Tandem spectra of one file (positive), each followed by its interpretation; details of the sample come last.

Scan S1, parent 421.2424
strong (>30%): 215.1387 [C10H19N2O3+] 207.1108 [C11H15N2O2+] 151.1220 [C9H15N2+]
medium (5-30%): 233.1388 208.1160 179.1126 [C5H15N4O3+] 145.0854 [C7H13O3+]
weak (<5%): 313.1790 276.1784 275.1331 [C10H19N4O5+] 217.1490 180.1202 166.1113 151.0527 [C12H7+] 137.1012 116.0713 [C5H10NO2+] 96.0668 86.0959 [C5H12N+]
Interpretation: C21H33N4O5+; most likely C21H32N4O5 as [M+H]+. No structure assigned. Likely class: Carboxylic acids and derivatives. Confidence 0.79. It comes off at 2.9 min.

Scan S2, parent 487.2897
strong (>30%): 487.2901 [C26H39N4O5+ (precursor)] 374.2045 [C20H28N3O4+] 273.1577 215.1382 [C10H19N2O3+] 188.1420 [C13H18N+] 132.0803 [C9H10N+]
medium (5-30%): 375.2057 274.1573 [C15H20N3O2+] 257.1271 [C15H17N2O2+] 245.1617 229.1349 [C14H17N2O+] 216.1393 189.1487 [C10H21O3+] 130.0651 [C9H8N+] 120.0791 [C8H10N+] 116.0735 105.0682 [C8H9+] 86.0943
Interpretation: C26H39N4O5+; most likely C26H38N4O5 as [M+H]+. No structure assigned. Confidence 0.76. It comes off at 3.0 min.

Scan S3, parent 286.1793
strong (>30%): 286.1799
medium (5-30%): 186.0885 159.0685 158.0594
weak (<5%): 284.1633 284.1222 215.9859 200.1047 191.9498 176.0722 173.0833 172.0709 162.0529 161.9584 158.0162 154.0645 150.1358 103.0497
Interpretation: Best ion formula, uncertain: C18H24NO2+. It comes off at 3.8 min.

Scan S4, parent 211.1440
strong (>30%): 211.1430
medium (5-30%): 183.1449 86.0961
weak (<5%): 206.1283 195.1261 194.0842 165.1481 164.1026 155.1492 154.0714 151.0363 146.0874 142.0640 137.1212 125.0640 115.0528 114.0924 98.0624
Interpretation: [M+H]+ of C11H18N2O2; a weak lead is Cyclo(proline-leucine), CC(C)CC1NC(=O)C2CCCN2C1=O or something close to it. It comes off at 3.2 min.

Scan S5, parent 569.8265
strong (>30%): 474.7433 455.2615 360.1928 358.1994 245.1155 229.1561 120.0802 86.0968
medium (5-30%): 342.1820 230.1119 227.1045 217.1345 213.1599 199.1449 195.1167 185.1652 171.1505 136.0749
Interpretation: Small ions: 171.1505 C9H19N2O+, 86.0968 C5H12N+. Possible markers: 86.0968 (leucine or isoleucine immonium). No formula scored well. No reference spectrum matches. It comes off at 2.8 min.

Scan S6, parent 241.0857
strong (>30%): 209.0589 [C14H9O2+ (CH4O lost)] 152.0637
medium (5-30%): 234.0619 211.9794 210.0565 208.9785 208.1005 179.0645 173.1372 155.0495 [C11H7O+ (C4H6O2 lost)] 153.0688 [C12H9+ (C3H4O3 lost)] 145.0202 113.0606 84.9578
weak (<5%): 183.0525 142.0625 105.0315 98.0362
Interpretation: C15H13O3+; most likely C15H12O3 as [M+H]+. No structure assigned. A better scan would help confirm this. Confidence 0.91. It comes off at 3.7 min.
Chance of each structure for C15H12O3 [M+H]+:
Methyl 2-benzoylbenzoate, COC(=O)c1ccccc1C(=O)c1ccccc1, p=0.28
other, p=0.72

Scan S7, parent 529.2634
strong (>30%): 283.1074 [C16H15N2O3+] 255.1123 [C15H15N2O2+] 227.1170 [C14H15N2O+] 130.0646 [C9H8N+]
medium (5-30%): 380.1552 284.1094 256.1144 229.1534 [C11H21N2O3+] 228.1195
weak (<5%): 229.1266 209.1076 131.0672
Interpretation: Best ion formula, uncertain: C27H37N4O7+. This ion alone may not settle the call. Confidence 0.77. It comes off at 3.0 min.

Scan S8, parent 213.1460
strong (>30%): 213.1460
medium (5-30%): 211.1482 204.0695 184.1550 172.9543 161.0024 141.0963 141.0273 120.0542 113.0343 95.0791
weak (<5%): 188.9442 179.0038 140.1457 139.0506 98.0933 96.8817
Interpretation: Composition C10H22NaO3+; not identified further. This ion alone may not settle the call. It comes off at 3.2 min.

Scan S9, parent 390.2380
strong (>30%): 390.2399 [C21H32N3O4+ (precursor)] 277.1545 [C15H21N2O3+] 273.1602 [C16H21N2O2+] 188.1424 [C13H18N+]
medium (5-30%): 278.1560 274.1600 [C20H20N+] 246.1697 245.1680 189.1426 132.0808 [C9H10N+] 130.0676 129.0685 [C10H9+] 120.0795 [C8H10N+]
weak (<5%): 231.1548 158.0948 [C11H12N+] 144.0805 143.0855 [C11H11+] 105.0714
Interpretation: Best ion formula, uncertain: C21H32N3O4+. Confidence 0.78. It comes off at 3.1 min.

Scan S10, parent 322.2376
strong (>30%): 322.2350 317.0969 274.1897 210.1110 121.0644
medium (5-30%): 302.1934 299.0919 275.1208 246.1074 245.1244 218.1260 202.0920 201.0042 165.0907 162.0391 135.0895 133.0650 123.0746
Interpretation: Composition C19H32NO3+; not identified further. A better scan would help confirm this. It comes off at 3.2 min.

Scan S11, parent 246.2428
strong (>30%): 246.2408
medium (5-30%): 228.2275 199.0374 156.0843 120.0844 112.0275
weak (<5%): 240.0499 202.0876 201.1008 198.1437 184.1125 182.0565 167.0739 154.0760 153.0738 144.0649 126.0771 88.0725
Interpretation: Composition C14H32NO2+; not identified further. A better scan would help confirm this. It comes off at 3.1 min.

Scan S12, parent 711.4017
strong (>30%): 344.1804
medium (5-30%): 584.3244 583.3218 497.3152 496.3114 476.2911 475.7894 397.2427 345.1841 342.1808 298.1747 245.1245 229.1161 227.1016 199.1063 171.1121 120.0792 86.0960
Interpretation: Small ions: 86.0960 C5H12N+. No formula scored well. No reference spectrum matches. It comes off at 2.9 min.

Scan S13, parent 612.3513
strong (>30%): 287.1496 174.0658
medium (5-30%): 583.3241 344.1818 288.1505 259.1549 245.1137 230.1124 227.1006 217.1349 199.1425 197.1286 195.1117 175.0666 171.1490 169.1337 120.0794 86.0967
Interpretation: Small ions: 86.0967 C5H12N+. No formula scored well. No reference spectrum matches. It comes off at 2.9 min.

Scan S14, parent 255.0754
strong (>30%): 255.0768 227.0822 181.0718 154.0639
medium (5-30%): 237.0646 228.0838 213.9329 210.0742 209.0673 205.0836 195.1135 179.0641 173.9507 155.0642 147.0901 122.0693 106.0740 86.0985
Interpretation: C14H11N2O3+; most likely C14H10N2O3 as [M+H]+. No structure assigned. It comes off at 3.2 min.

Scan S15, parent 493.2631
strong (>30%): 279.1326 [C14H19N2O4+] 223.1450 [C12H19N2O2+] 194.1178 [C11H16NO2+]
medium (5-30%): 493.2611 [C24H37N4O7+ (precursor)] 447.2623 [C23H35N4O5+ (CH2O2 lost)] 376.1848 [C19H26N3O5+] 349.1928 348.1929 269.1503 251.1396 [C13H19N2O3+] 224.1464 215.1418 [C15H19O+] 154.1240 [C9H16NO+] 124.0748 [C7H10NO+]
weak (<5%): 448.2638 280.1311 [C13H18N3O4+] 195.1225 138.0547
Interpretation: C24H37N4O7+; most likely C24H36N4O7 as [M+H]+. No structure assigned. Confidence 0.86. It comes off at 3.1 min.

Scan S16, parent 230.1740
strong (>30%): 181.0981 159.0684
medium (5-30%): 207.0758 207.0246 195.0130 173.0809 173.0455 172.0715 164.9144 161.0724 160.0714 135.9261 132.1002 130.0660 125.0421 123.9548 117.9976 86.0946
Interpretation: Composition C12H24NO3+; not identified further. A better scan would help confirm this. Some main peaks are unassigned, so the spectrum may be mixed. It comes off at 3.2 min.

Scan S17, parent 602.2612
strong (>30%): 360.1900 340.1342 245.1269 [C14H17N2O2+] 217.1322 [C13H17N2O+] 120.0807 [C8H10N+] 116.0687
medium (5-30%): 487.1978 459.2086 361.1960 344.1805 341.1357 330.1653 263.1402 230.1122 [C9H16N3O4+] 229.1548 [C11H21N2O3+] 218.1372 167.0817 [C8H11N2O2+] 160.0467
Interpretation: C29H40N5O7S+; most likely C29H39N5O7S as [M+H]+. No structure assigned. Likely class: Polypeptides. A better scan would help confirm this. Confidence 0.91. It comes off at 2.8 min.
Chance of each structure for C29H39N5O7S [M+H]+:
CSCCC(NC(=O)C1CCC(=O)N1)C(=O)N1CCCC1C(=O)NC(Cc1ccccc1)C(=O)N1CCCC1C(=O)O (in silico), p=0.19
other, p=0.81

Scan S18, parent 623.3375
strong (>30%): 229.1545 [C11H21N2O3+]
medium (5-30%): 607.3110 606.3090 [C29H44N5O9+ (NH3 lost)] 440.2514 395.1897 309.1434 281.1502 230.1552 212.1035 [C9H14N3O3+] 86.0960 [C5H12N+]
weak (<5%): 477.9844 441.2563 393.9765 246.9143 245.1264 230.1129 167.0810 [C8H11N2O2+] 156.1001
Interpretation: C29H47N6O9+; most likely C29H46N6O9 as [M+H]+. No structure assigned. Confidence 0.78. It comes off at 2.9 min.

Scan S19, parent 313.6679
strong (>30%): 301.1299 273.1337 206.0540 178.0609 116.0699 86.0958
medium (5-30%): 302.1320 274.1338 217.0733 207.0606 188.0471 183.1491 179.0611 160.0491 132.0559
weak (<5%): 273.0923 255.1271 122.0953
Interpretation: Small ions: 86.0958 C5H12N+. Possible markers: 86.0958 (leucine or isoleucine immonium). No formula scored well. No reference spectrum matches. It comes off at 3.1 min.

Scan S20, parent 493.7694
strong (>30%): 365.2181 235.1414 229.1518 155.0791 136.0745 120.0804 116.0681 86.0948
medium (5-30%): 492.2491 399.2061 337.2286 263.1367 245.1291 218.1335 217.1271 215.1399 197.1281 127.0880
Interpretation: Small ions: 127.0880 C6H11N2O+, 86.0948 C5H12N+. Possible markers: 86.0948 (leucine or isoleucine immonium). No formula scored well. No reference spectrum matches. It comes off at 2.9 min.

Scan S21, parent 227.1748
strong (>30%): 227.1746 [C12H23N2O2+ (precursor)] 86.0961 [C5H12N+]
medium (5-30%): 199.1779 182.1525 [C11H20NO+ (CH3NO lost)] 154.1595 [C10H20N+ (C2H3NO2 lost)] 114.0906 [C6H12NO+]
weak (<5%): 210.1301 208.1014 200.1698 199.2293 186.0864 183.1485 181.0933 154.0911 125.0773 98.0967 [C6H12N+] 85.9585
Interpretation: C12H23N2O2+; most likely C12H22N2O2 as [M+H]+. No structure assigned. Likely class: Carboxylic acids and derivatives. A better scan would help confirm this. Confidence 0.71. It comes off at 2.8 min.
Chance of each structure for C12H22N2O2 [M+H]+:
Cyclo(L-leucyl-leucyl), CC(C)CC1NC(=O)C(CC(C)C)NC1=O, p=0.40
Cyclo-(Leu-Ile), CCC(C)C1N=C(O)C(CC(C)C)N=C1O, p=0.09
cyclo(L-isoleucyl-isoleucyl), CCC(C)C1NC(=O)C(C(C)CC)NC1=O, p=0.05
other, p=0.46

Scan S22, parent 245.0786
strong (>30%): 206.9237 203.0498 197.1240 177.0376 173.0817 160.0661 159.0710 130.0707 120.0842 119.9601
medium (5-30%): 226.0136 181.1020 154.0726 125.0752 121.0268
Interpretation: Best ion formula, uncertain: C12H14NaO4+. This ion alone may not settle the call. It comes off at 3.6 min.

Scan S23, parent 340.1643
strong (>30%): 340.1646 [C19H22N3O3+ (precursor)] 234.1235 [C12H16N3O2+]
medium (5-30%): 235.1240 233.1198 168.0530 116.0695 [C5H10NO2+] 107.0491 [C7H7O+]
weak (<5%): 218.0912 [C11H12N3O2+] 213.1137 212.1149 206.1242 194.1180 [C11H16NO2+] 190.0982 [C10H12N3O+] 178.1349 168.0867 137.0685 136.0568 110.0673
Interpretation: Best ion formula, uncertain: C19H22N3O3+. Confidence 0.55. It comes off at 2.8 min.

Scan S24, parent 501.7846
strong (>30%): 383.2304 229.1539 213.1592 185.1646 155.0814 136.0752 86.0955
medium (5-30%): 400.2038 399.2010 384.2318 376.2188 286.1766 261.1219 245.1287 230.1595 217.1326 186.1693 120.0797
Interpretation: Small ions: 86.0955 C5H12N+. Possible markers: 86.0955 (leucine or isoleucine immonium). No formula scored well. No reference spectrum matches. It comes off at 2.9 min.

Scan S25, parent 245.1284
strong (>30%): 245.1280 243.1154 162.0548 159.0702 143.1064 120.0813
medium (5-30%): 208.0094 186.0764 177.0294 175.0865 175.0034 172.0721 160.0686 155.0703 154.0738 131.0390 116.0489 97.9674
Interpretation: Best ion formula, uncertain: C14H17N2O2+. A better scan would help confirm this. Some main peaks are unassigned, so the spectrum may be mixed. It comes off at 3.3 min.

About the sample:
Species named by the depositors: Escherichia coli
Acquired on: maXis 4G
Study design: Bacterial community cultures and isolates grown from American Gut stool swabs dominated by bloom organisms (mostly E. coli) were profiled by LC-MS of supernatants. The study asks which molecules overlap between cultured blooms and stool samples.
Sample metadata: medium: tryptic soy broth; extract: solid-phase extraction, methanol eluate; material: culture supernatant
Project: AMG Bloom Attack
Accession: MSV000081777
